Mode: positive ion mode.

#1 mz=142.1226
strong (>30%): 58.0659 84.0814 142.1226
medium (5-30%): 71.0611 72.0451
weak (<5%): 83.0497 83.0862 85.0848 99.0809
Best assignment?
Likely formula C8H15NO ([M+H]+, ion C8H16NO+). (p = 0.72). Elutes at 17.3 min.

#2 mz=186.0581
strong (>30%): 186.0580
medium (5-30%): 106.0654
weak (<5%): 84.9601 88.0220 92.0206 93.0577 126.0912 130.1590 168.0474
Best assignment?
Ion formula probably C8H12NO2S+. (p = 0.62). Elutes at 17.4 min.

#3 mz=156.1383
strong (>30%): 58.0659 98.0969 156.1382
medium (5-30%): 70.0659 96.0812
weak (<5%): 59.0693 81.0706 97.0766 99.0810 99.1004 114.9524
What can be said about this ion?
[M+H]+ of C9H17NO; best candidate, uncertain: Triacetonamine, CC1(C)CC(=O)CC(C)(C)N1. (p = 0.66). Elutes at 17.4 min.
Possible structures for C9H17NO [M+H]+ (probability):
- Triacetonamine, CC1(C)CC(=O)CC(C)(C)N1 (0.66)
- other (0.34)

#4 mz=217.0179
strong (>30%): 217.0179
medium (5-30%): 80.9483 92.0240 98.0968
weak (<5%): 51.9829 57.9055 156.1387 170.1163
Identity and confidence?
Reads as inorganic or metal-containing ion. A better scan would help confirm this. (p = 0.78). Elutes at 17.4 min.

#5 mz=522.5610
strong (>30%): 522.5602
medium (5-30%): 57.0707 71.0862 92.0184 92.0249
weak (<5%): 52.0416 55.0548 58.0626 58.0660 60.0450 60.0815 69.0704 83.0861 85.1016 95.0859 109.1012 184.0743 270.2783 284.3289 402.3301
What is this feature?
Likely formula C35H71NO ([M+H]+, ion C35H72NO+). A better scan would help confirm this. (p = 0.83). Elutes at 17.4 min.

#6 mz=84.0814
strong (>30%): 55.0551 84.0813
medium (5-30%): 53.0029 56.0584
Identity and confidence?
Ion formula probably C5H10N+. (p = 0.85). Elutes at 17.4 min.

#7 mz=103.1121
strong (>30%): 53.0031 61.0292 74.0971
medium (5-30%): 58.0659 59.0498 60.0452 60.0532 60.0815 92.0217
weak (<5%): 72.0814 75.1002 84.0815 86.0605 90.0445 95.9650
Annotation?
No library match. Formula: undetermined. Small ions: 74.0971 C4H12N+, 60.0815 C3H10N+, 59.0498 C3H7O+. Elutes at 17.5 min.

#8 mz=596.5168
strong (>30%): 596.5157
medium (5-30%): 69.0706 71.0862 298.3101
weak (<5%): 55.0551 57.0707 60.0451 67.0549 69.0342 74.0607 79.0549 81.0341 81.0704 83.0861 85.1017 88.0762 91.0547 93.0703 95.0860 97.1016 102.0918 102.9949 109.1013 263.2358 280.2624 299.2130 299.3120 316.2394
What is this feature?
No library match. Formula: undetermined. Small ions: 88.0762 C4H10NO+, 83.0861 C6H11+, 81.0341 C5H5O+, 71.0862 C5H11+, 69.0706 C5H9+. Elutes at 17.5 min.

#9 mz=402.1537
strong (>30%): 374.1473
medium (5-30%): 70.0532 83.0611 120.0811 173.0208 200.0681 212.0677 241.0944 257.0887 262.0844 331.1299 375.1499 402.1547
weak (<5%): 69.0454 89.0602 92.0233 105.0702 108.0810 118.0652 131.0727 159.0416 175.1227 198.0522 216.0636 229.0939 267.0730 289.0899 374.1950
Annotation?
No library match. Formula: undetermined. Small ions: 120.0811 C8H10N+, 83.0611 C4H7N2+. Elutes at 17.5 min.

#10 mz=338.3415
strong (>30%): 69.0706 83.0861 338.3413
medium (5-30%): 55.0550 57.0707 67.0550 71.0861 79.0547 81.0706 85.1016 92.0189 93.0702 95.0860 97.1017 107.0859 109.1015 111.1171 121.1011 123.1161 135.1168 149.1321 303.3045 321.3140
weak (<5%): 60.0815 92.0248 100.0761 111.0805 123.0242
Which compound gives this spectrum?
Likely formula C22H43NO ([M+H]+, ion C22H44NO+). Class: Fatty Acyls. (p = 0.92). Elutes at 17.5 min.

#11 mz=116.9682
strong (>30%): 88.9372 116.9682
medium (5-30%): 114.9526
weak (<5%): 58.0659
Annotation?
Reads as inorganic or metal-containing ion. (p = 0.80). Elutes at 17.5 min.

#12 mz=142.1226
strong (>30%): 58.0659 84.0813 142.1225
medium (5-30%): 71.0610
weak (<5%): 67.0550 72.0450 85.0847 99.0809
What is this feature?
Likely formula C8H15NO ([M+H]+, ion C8H16NO+). (p = 0.72). Elutes at 17.5 min.

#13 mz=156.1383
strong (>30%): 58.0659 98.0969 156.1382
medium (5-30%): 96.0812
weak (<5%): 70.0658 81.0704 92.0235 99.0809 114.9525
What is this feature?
[M+H]+ of C9H17NO; best candidate, uncertain: Triacetonamine, CC1(C)CC(=O)CC(C)(C)N1. (p = 0.66). Elutes at 17.5 min.
Possible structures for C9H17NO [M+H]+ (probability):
- Triacetonamine, CC1(C)CC(=O)CC(C)(C)N1 (0.66)
- other (0.34)

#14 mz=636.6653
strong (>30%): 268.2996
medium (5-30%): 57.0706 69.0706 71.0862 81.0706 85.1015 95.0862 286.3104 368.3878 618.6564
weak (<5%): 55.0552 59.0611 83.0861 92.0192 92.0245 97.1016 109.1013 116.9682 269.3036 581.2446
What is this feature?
Composition C42H86NO2+; not identified further. Elutes at 17.6 min.

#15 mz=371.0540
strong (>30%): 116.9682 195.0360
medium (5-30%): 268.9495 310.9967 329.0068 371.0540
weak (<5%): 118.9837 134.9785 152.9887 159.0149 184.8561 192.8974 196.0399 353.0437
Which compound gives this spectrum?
Reads as metal adduct ion. (p = 0.78). Elutes at 17.6 min.

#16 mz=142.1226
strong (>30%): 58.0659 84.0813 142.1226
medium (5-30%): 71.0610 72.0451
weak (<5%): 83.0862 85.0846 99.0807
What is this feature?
Likely formula C8H15NO ([M+H]+, ion C8H16NO+). (p = 0.72). Elutes at 17.6 min.

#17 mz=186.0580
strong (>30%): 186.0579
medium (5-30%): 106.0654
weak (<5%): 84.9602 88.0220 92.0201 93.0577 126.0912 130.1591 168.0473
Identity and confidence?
Ion formula probably C8H12NO2S+. (p = 0.62). Elutes at 17.6 min.

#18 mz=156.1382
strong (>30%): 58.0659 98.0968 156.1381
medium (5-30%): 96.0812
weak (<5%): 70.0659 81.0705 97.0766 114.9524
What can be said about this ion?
[M+H]+ of C9H17NO; best candidate, uncertain: Triacetonamine, CC1(C)CC(=O)CC(C)(C)N1. (p = 0.66). Elutes at 17.7 min.
Possible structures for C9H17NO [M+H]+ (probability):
- Triacetonamine, CC1(C)CC(=O)CC(C)(C)N1 (0.66)
- other (0.34)

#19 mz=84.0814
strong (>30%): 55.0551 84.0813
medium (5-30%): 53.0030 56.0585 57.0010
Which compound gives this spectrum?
Ion formula probably C5H10N+. (p = 0.85). Elutes at 17.7 min.

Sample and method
Species: Homo sapiens
Acquired on: Q-Exactive MS
Study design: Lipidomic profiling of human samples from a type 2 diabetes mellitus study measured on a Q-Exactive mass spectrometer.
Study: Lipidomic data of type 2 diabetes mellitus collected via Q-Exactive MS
